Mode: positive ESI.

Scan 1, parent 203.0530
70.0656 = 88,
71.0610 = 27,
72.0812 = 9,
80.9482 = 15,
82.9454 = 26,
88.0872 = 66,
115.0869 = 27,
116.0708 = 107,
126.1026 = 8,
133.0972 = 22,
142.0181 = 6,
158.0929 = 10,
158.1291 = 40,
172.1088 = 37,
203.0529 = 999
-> By mass alone: 71.0610 C3H7N2+. tR 0.3 min.

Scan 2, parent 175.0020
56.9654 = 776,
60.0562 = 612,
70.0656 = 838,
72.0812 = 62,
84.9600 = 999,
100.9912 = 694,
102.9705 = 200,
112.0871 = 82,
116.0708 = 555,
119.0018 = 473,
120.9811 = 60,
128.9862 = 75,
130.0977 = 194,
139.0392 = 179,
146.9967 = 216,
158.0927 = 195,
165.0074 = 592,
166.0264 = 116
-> No annotation. tR 0.3 min.

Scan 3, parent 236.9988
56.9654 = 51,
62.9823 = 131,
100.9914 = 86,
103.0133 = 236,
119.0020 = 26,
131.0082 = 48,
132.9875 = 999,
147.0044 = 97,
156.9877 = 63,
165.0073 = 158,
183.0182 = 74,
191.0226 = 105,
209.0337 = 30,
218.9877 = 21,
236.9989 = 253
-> Likely inorganic or metal-containing ion. tR 0.3 min.

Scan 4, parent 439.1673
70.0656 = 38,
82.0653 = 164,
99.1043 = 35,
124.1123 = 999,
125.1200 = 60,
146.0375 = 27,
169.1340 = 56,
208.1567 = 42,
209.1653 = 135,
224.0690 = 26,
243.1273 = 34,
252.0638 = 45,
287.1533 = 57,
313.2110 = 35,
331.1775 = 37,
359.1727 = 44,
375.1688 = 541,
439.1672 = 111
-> Formula candidates: C17H32N2O7PS+ 0.33. By mass alone: 169.1340 C9H17N2O+, 124.1123 C8H14N+, 82.0653 C5H8N+. tR 1.9 min.

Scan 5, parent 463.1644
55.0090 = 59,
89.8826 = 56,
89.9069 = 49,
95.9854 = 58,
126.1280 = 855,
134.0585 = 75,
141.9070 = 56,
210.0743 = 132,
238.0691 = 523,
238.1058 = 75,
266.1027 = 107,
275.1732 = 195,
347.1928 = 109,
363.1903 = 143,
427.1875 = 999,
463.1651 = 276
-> Losses from the precursor: HCl to 427.1875. By mass alone: 126.1280 C8H16N+. tR 1.9 min.

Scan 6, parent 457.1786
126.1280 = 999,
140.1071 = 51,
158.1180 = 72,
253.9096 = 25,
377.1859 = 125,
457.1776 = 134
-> By mass alone: 158.1180 C8H16NO2+, 126.1280 C8H16N+. tR 2.0 min.

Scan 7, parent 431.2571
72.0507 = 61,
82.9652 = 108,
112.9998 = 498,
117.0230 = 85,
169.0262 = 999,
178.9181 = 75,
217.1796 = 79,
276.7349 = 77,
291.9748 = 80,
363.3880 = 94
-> Formula candidates: C22H40O6P+ 0.42. tR 5.8 min.

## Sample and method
Species: Homo sapiens
Acquired on: Q Exactive
Study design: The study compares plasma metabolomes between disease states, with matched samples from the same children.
Material: blood plasma
Extract: methanol-water 4:1
Clinical group: other illness (unspecified)
Method: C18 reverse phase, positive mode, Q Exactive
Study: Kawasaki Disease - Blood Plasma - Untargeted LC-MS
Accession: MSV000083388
